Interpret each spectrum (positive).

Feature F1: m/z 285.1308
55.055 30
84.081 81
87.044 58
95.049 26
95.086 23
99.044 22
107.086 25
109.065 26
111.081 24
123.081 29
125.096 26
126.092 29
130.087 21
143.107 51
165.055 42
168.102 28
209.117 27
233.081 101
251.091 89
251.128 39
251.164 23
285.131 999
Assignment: Low-mass fragments fit 143.107 C8H15O2+, 130.087 C6H12NO2+, 126.092 C7H12NO+, 125.096 C8H13O+, 123.081 C8H11O+, 111.081 C7H11O+, 109.065 C7H9O+, 107.086 C8H11+, 99.044 C5H7O2+, 95.086 C7H11+, 95.049 C6H7O+, 87.044 C4H7O2+, 84.081 C5H10N+, 55.055 C4H7+. Often a marker: 84.081 (lysine or pipecolate immonium); isomers are possible. No formula scored well. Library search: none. RT = 2.9 min

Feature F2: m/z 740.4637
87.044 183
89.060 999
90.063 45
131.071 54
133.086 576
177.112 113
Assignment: [M+NH4]+ of C32H66O17, probably HO-PEG16-OH, OCCOCCOCCOCCOCCOCCOCCOCCOCCOCCOCCOCCOCCOCCOCCOCCO. Estimated probability 0.84. RT = 2.9 min.
Structure candidates for C32H66O17 [M+NH4]+, most likely first: HO-PEG16-OH, OCCOCCOCCOCCOCCOCCOCCOCCOCCOCCOCCOCCOCCOCCOCCOCCO: 0.84; not listed: 0.16
Fragment ions: 87.044 C4H7O2+; 89.060 C4H9O2+ from *CCOCCO; 131.071 C6H11O3+; 133.086 C6H13O3+ from *CCOCCOCCO; 177.112 C8H17O4+ from *CCOCCOCCOCCO

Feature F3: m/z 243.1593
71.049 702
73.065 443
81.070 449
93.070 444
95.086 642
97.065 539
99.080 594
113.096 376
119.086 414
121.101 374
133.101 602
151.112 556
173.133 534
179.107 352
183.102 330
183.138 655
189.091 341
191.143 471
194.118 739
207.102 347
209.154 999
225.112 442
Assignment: Likely formula C13H22O4 ([M+H]+, ion C13H23O4+). Estimated probability 0.79. RT = 3.1 min.
Fragment ions: 71.049 C4H7O+; 73.065 C4H9O+; 81.070 C6H9+; 93.070 C7H9+; 95.086 C7H11+; 97.065 C6H9O+; 99.080 C6H11O+; 113.096 C7H13O+; 119.086 C9H11+; 121.101 C9H13+; 133.101 C10H13+; 151.112 C10H15O+; 179.107 C11H15O2+; 183.102 C10H15O3+; 183.138 C11H19O2+

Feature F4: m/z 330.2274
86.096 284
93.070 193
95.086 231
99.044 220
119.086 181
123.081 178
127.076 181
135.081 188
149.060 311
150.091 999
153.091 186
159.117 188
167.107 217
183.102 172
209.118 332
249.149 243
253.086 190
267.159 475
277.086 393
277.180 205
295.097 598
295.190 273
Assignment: Tentative composition C17H32NO5+. Estimated probability 0.86. RT = 3.0 min.
Fragment ions: 93.070 C7H9+; 95.086 C7H11+; 99.044 C5H7O2+; 119.086 C9H11+; 123.081 C8H11O+; 127.076 C7H11O2+; 135.081 C9H11O+; 149.060 C9H9O2+; 150.091 C9H12NO+; 153.091 C9H13O2+; 159.117 C12H15+; 167.107 C10H15O2+; 183.102 C10H15O3+; 249.149 C15H21O3+; 267.159 C15H23O4+; 277.180 C17H25O3+; 295.190 C17H27O4+

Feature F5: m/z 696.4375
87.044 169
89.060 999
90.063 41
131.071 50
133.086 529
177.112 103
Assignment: [M+NH4]+ of C30H62O16, probably HO-PEG15-OH, OCCOCCOCCOCCOCCOCCOCCOCCOCCOCCOCCOCCOCCOCCOCCO. Estimated probability 0.89. RT = 2.9 min.
Structure candidates for C30H62O16 [M+NH4]+, most likely first: HO-PEG15-OH, OCCOCCOCCOCCOCCOCCOCCOCCOCCOCCOCCOCCOCCOCCOCCO: 0.89; not listed: 0.11
Fragment ions: 87.044 C4H7O2+; 89.060 C4H9O2+ from *CCOCCO; 131.071 C6H11O3+; 133.086 C6H13O3+ from *CCOCCOCCO; 177.112 C8H17O4+ from *CCOCCOCCOCCO

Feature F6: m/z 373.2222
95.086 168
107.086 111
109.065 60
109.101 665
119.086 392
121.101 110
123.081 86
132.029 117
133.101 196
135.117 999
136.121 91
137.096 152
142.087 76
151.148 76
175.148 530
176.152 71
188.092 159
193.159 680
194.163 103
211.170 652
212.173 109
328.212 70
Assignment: Likely formula C19H32O7 ([M+H]+, ion C19H33O7+). Estimated probability 0.97. RT = 3.0 min.
Structure candidates for C19H32O7 [M+H]+, most likely first: CC1=CC(=O)CC(C)(C)C1CCC(C)OC1OC(CO)C(O)C(O)C1O: 0.12; not listed: 0.88
Fragment ions: 95.086 C7H11+; 107.086 C8H11+; 109.065 C7H9O+; 109.101 C8H13+; 119.086 C9H11+; 121.101 C9H13+; 123.081 C8H11O+; 133.101 C10H13+; 135.117 C10H15+; 137.096 C9H13O+; 151.148 C11H19+; 175.148 C13H19+; 193.159 C13H21O+; 211.170 C13H23O2+

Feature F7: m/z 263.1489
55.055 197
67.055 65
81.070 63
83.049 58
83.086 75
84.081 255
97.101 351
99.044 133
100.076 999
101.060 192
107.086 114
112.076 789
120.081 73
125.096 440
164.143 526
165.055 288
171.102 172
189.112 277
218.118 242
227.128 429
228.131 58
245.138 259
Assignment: Neutral losses: H2O to 245.138, 2 H2O to 227.128. Low-mass fragments fit 171.102 C9H15O3+, 164.143 C11H18N+, 125.096 C8H13O+, 120.081 C8H10N+, 112.076 C6H10NO+, 101.060 C5H9O2+, 100.076 C5H10NO+, 99.044 C5H7O2+, 97.101 C7H13+, 84.081 C5H10N+, 83.086 C6H11+, 83.049 C5H7O+, 81.070 C6H9+, 67.055 C5H7+, 55.055 C4H7+. Often a marker: 84.081 (lysine or pipecolate immonium); isomers are possible. No formula scored well. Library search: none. RT = 3.0 min

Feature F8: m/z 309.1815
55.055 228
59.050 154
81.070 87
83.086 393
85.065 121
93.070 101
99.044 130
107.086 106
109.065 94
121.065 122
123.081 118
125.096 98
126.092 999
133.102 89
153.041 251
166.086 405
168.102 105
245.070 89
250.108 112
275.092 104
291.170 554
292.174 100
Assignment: Tentative composition C16H25N2O4+. This scan alone may not settle the call. Estimated probability 0.78. RT = 3.0 min.
Fragment ions: 55.055 C4H7+; 59.050 C3H7O+; 81.070 C6H9+; 83.086 C6H11+; 85.065 C5H9O+; 93.070 C7H9+; 99.044 C5H7O2+; 107.086 C8H11+; 109.065 C7H9O+; 121.065 C8H9O+; 123.081 C8H11O+; 125.096 C8H13O+; 126.092 C7H12NO+; 133.102 C10H13+; 166.086 C9H12NO2+; 168.102 C9H14NO2+; 250.108 C13H16NO4+; 291.170 C16H23N2O3+

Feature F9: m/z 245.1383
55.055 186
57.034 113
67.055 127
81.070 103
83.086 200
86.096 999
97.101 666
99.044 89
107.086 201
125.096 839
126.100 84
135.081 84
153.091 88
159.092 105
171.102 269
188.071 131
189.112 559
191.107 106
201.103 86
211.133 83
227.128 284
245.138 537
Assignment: Neutral losses: H2O to 227.128, 3 H2O to 191.107, C6H10O5 to 83.086. Low-mass fragments fit 171.102 C9H15O3+, 159.092 C10H11N2+, 125.096 C8H13O+, 107.086 C8H11+, 99.044 C5H7O2+, 97.101 C7H13+, 86.096 C5H12N+, 83.086 C6H11+, 81.070 C6H9+, 67.055 C5H7+, 57.034 C3H5O+, 55.055 C4H7+. Often a marker: 86.096 (leucine or isoleucine immonium); isomers are possible. No formula scored well. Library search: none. RT = 2.9 min

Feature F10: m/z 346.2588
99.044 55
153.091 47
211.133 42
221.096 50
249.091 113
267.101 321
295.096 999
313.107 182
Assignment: Composition C18H36NO5+; not identified further. This scan alone may not settle the call. Some main peaks are unassigned, so the spectrum may be mixed. RT = 3.2 min

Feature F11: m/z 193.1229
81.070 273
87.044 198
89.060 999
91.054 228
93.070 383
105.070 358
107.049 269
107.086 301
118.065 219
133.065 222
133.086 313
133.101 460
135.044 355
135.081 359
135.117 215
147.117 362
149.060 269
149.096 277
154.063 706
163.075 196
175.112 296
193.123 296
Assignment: Composition C12H17O2+; not identified further. This scan alone may not settle the call. Estimated probability 0.95. RT = 3.1 min.
Fragment ions: 81.070 C6H9+; 87.044 C4H7O2+; 91.054 C7H7+; 93.070 C7H9+; 105.070 C8H9+; 107.049 C7H7O+; 107.086 C8H11+; 133.065 C9H9O+; 133.101 C10H13+; 135.044 C8H7O2+; 135.081 C9H11O+; 135.117 C10H15+; 147.117 C11H15+; 149.060 C9H9O2+; 149.096 C10H13O+; 163.075 C10H11O2+; 175.112 C12H15O+; 193.123 C12H17O2+ precursor

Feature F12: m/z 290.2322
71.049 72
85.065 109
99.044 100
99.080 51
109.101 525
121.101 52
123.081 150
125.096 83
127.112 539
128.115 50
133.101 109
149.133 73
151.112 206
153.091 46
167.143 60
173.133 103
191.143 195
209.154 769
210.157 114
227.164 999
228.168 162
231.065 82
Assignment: Likely formula C15H28O4 ([M+NH4]+, ion C15H32NO4+). Estimated probability 0.85. RT = 2.9 min.
Fragment ions: 71.049 C4H7O+; 85.065 C5H9O+; 99.044 C5H7O2+; 99.080 C6H11O+; 109.101 C8H13+; 121.101 C9H13+; 123.081 C8H11O+; 125.096 C8H13O+; 127.112 C8H15O+; 133.101 C10H13+; 149.133 C11H17+; 151.112 C10H15O+; 153.091 C9H13O2+; 173.133 C13H17+; 191.143 C13H19O+; 209.154 C13H21O2+; 227.164 C13H23O3+

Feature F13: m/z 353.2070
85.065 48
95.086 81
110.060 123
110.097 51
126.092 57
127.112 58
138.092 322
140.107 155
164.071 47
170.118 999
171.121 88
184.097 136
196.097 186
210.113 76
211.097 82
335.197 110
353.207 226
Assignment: Likely formula C18H28N2O5 ([M+H]+, ion C18H29N2O5+). This scan alone may not settle the call. Estimated probability 0.72. RT = 3.1 min.
Fragment ions: 85.065 C5H9O+; 95.086 C7H11+; 110.060 C6H8NO+; 110.097 C7H12N+; 126.092 C7H12NO+; 127.112 C8H15O+; 138.092 C8H12NO+; 140.107 C8H14NO+; 164.071 C9H10NO2+; 170.118 C9H16NO2+; 184.097 C9H14NO3+; 196.097 C10H14NO3+; 210.113 C11H16NO3+; 211.097 C11H15O4+; 335.197 C18H27N2O4+; 353.207 C18H29N2O5+ precursor

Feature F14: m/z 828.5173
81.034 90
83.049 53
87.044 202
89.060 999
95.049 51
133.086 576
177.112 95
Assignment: [M+NH4]+ of C36H74O19; best candidate, uncertain: OCCOCCOCCOCCOCCOCCOCCOCCOCCOCCOCCOCCOCCOCCOCCOCCOCCOCCO. Likely class: Organooxygen compounds. Estimated probability 0.67. RT = 3.0 min.
Structure candidates for C36H74O19 [M+NH4]+, most likely first: OCCOCCOCCOCCOCCOCCOCCOCCOCCOCCOCCOCCOCCOCCOCCOCCOCCOCCO: 0.67; not listed: 0.33
Fragment ions: 81.034 C5H5O+; 83.049 C5H7O+; 87.044 C4H7O2+; 89.060 C4H9O2+; 95.049 C6H7O+; 133.086 C6H13O3+; 177.112 C8H17O4+

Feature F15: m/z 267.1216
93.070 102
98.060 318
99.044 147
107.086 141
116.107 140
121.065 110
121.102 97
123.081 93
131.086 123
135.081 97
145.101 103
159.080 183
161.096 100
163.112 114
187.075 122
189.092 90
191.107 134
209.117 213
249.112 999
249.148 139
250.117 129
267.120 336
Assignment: Neutral losses: H2O to 249.112. Low-mass fragments fit 163.112 C11H15O+, 161.096 C11H13O+, 145.101 C11H13+, 135.081 C9H11O+, 131.086 C10H11+, 123.081 C8H11O+, 121.102 C9H13+, 121.065 C8H9O+, 116.107 C6H14NO+, 107.086 C8H11+, 99.044 C5H7O2+, 98.060 C5H8NO+, 93.070 C7H9+. Formula candidates: C13H16N4NaO+ (score 0.14, explains 77%). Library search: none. RT = 3.2 min

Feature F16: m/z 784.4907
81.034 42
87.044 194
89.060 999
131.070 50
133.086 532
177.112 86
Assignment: [M+NH4]+ of C34H70O18, probably HO-PEG17-OH, OCCOCCOCCOCCOCCOCCOCCOCCOCCOCCOCCOCCOCCOCCOCCOCCOCCO. Estimated probability 0.85. RT = 3.0 min.
Structure candidates for C34H70O18 [M+NH4]+, most likely first: HO-PEG17-OH, OCCOCCOCCOCCOCCOCCOCCOCCOCCOCCOCCOCCOCCOCCOCCOCCOCCO: 0.85; not listed: 0.15
Fragment ions: 81.034 C5H5O+; 87.044 C4H7O2+; 89.060 C4H9O2+ from *CCOCCO; 131.070 C6H11O3+; 133.086 C6H13O3+ from *CCOCCOCCO; 177.112 C8H17O4+ from *CCOCCOCCOCCO

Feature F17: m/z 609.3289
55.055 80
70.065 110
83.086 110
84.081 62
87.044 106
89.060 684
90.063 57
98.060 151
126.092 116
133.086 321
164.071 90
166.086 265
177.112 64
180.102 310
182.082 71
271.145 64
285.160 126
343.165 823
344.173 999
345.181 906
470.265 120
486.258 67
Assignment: Tentative composition C33H45N4O7+. This scan alone may not settle the call. Estimated probability 0.78. RT = 3.1 min.
Fragment ions: 55.055 C4H7+; 70.065 C4H8N+; 83.086 C6H11+; 84.081 C5H10N+; 87.044 C4H7O2+; 98.060 C5H8NO+; 126.092 C7H12NO+; 164.071 C9H10NO2+; 166.086 C9H12NO2+; 180.102 C10H14NO2+; 182.082 C9H12NO3+; 271.145 C16H19N2O2+; 285.160 C17H21N2O2+; 343.165 C19H23N2O4+; 344.173 C19H24N2O4+•; 345.181 C19H25N2O4+; 470.265 C26H36N3O5+

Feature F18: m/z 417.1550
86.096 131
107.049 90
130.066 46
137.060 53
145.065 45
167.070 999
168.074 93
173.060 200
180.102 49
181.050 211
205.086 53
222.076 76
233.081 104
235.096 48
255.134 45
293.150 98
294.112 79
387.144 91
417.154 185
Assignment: Low-mass fragments fit 137.060 C8H9O2+, 107.049 C7H7O+, 86.096 C5H12N+. No formula scored well. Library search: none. RT = 3.1 min

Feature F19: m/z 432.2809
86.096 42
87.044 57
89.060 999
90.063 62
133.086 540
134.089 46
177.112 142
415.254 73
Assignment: [M+NH4]+ of C18H38O10, probably Nonaethylene glycol, OCCOCCOCCOCCOCCOCCOCCOCCOCCO. Estimated probability 0.85. RT = 3.0 min.
Structure candidates for C18H38O10 [M+NH4]+, most likely first: Nonaethylene glycol, OCCOCCOCCOCCOCCOCCOCCOCCOCCO: 0.85; not listed: 0.15
Fragment ions: 87.044 C4H7O2+; 89.060 C4H9O2+ from *CCOCCO; 133.086 C6H13O3+ from *CCOCCOCCO; 177.112 C8H17O4+ from *CCOCCOCCOCCO; 415.254 C18H39O10+

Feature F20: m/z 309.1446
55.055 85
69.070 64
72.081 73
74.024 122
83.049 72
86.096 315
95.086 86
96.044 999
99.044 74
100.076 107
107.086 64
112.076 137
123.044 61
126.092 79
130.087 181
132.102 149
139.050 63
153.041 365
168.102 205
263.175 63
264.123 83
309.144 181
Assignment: Tentative composition C15H21N2O5+. Estimated probability 0.56. RT = 3.0 min.
Fragment ions: 55.055 C4H7+; 69.070 C5H9+; 72.081 C4H10N+; 74.024 C2H4NO2+; 83.049 C5H7O+; 86.096 C5H12N+; 95.086 C7H11+; 96.044 C5H6NO+; 99.044 C5H7O2+; 100.076 C5H10NO+; 107.086 C8H11+; 112.076 C6H10NO+; 123.044 C7H7O2+; 126.092 C7H12NO+; 130.087 C6H12NO2+; 132.102 C6H14NO2+; 139.050 C6H7N2O2+; 168.102 C9H14NO2+; 264.123 C14H18NO4+; 309.144 C15H21N2O5+ precursor

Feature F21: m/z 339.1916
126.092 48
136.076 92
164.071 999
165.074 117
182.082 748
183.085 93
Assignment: Tentative composition C17H27N2O5+. This ion alone may not settle the call. Estimated probability 0.56. RT = 3.1 min.
Fragment ions: 126.092 C7H12NO+; 136.076 C8H10NO+; 164.071 C9H10NO2+; 182.082 C9H12NO3+

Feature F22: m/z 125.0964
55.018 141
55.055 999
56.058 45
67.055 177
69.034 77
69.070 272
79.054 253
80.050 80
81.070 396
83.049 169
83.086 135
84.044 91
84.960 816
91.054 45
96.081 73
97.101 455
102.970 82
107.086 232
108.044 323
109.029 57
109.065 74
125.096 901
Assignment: Likely formula C8H12O ([M+H]+, ion C8H13O+). Estimated probability 0.78. RT = 3.1 min.
Fragment ions: 55.018 C3H3O+; 55.055 C4H7+; 67.055 C5H7+; 69.034 C4H5O+; 69.070 C5H9+; 79.054 C6H7+; 81.070 C6H9+; 83.049 C5H7O+; 83.086 C6H11+; 91.054 C7H7+; 97.101 C7H13+; 107.086 C8H11+; 109.065 C7H9O+; 125.096 C8H13O+ precursor

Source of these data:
Sample origin: Homo sapiens
Instrument: Q Exactive
Study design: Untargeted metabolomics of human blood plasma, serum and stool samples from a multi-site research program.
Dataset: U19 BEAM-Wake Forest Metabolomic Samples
